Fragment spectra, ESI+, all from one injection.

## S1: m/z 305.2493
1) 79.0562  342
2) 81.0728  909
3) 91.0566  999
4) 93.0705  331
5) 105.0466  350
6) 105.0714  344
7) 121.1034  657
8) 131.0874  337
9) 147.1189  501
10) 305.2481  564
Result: Composition C20H33O2+; not identified further. Some main peaks are unassigned, so the spectrum may be mixed. Retention 3.9 min.

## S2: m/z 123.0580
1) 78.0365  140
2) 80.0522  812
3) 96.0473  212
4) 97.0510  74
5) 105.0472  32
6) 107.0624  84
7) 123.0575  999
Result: Losses from the precursor: HCN to 96.0473, HNCO to 80.0522, CH3NO to 78.0365. Formula: undetermined. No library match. Retention 3.9 min.

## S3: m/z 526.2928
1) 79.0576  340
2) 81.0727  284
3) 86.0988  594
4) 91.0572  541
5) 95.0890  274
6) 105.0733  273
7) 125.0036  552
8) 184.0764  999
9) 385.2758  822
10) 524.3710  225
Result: Composition C27H45NO7P+; not identified further. A better scan would help confirm this. Some main peaks are unassigned, so the spectrum may be mixed. Retention 3.9 min.

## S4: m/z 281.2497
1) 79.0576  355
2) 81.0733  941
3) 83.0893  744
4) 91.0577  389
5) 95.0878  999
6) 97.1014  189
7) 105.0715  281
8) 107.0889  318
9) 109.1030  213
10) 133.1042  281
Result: Composition C18H33O2+; not identified further. A better scan would help confirm this. Some main peaks are unassigned, so the spectrum may be mixed. Retention 3.9 min.

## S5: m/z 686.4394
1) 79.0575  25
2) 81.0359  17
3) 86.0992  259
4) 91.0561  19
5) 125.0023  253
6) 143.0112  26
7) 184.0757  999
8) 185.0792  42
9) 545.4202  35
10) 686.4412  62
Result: Tentative composition C36H65NO9P+. A better scan would help confirm this. Retention 4.1 min.

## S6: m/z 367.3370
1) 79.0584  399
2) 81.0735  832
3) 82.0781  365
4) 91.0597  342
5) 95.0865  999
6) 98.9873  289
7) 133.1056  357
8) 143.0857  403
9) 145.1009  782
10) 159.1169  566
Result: [M+H-2H2O]+ of C27H46O2; a weak lead is 4beta-hydroxy-cholesterol (LMST01010014), CC(C)CCCC(C)C1CCC2C3CC=C4C(O)C(O)CCC4(C)C3CCC12C or something close to it. Some main peaks are unassigned, so the spectrum may be mixed. Retention 4.2 min.

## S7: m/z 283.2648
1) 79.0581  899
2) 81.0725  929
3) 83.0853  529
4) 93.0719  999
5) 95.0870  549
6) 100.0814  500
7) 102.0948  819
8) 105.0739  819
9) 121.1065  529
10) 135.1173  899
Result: Tentative composition C18H35O2+. Some main peaks are unassigned, so the spectrum may be mixed. Retention 4.3 min.

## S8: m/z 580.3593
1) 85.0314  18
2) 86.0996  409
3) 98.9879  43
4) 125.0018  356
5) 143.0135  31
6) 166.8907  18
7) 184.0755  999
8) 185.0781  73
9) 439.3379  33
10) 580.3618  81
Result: A weak lead: PC 20:1;O, C28H54NO9P, [M+H]+. A better scan would help confirm this. Retention 4.3 min.

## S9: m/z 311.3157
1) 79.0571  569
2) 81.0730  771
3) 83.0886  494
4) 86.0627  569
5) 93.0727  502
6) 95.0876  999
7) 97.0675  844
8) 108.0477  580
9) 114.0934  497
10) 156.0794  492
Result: Formula: undetermined. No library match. Retention 4.3 min.

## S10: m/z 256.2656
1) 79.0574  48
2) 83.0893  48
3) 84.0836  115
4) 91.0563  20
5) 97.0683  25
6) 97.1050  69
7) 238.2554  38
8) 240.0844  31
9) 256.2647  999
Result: Tentative composition C16H34NO+. A better scan would help confirm this. Retention 4.4 min.

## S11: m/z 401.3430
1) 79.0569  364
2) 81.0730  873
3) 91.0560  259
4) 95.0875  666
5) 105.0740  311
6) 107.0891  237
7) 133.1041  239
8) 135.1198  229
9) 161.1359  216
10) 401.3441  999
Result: Composition C27H45O2+; not identified further. A better scan would help confirm this. Some main peaks are unassigned, so the spectrum may be mixed. Retention 4.4 min.

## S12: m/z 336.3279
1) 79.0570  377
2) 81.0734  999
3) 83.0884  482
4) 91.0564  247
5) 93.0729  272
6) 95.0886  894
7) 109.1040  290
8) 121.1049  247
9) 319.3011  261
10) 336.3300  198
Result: Composition C22H42NO+; not identified further. A better scan would help confirm this. Some main peaks are unassigned, so the spectrum may be mixed. Retention 4.4 min.

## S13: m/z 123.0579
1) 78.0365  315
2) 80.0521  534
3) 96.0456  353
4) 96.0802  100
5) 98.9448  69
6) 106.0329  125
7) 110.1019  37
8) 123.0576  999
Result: Losses from the precursor: HNCO to 80.0521, CH3NO to 78.0365. Formula: undetermined. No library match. Retention 4.5 min.

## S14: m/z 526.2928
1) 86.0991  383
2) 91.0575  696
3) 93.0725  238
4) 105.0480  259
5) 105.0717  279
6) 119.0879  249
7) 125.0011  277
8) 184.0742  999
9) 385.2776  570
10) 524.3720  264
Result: Composition C27H45NO7P+; not identified further. A better scan would help confirm this. Some main peaks are unassigned, so the spectrum may be mixed. Retention 4.5 min.

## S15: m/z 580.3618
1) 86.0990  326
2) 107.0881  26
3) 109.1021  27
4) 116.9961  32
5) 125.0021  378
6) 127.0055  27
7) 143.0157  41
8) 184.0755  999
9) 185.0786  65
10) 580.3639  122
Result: C28H55NO9P+; most likely C28H54NO9P as [M+H]+. No structure assigned. Retention 4.6 min.

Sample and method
Sample origin: Mus musculus
Instrument: maXis
Material: heart tissue
Health: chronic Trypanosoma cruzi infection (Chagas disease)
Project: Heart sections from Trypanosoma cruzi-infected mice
